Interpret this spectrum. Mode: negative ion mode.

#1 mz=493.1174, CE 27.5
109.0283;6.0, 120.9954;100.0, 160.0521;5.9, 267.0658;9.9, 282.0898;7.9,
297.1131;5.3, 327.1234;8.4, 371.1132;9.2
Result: Ranked ion formulas (unconfirmed): C22H20F3N4O4S- (97% of fragment height).

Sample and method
Study organism: Cyperus rotundus
Mass spectrometer: Q Exactive
Project: Reference metabolome of Cyperus rotundus, several tissues, redundant spectra removed
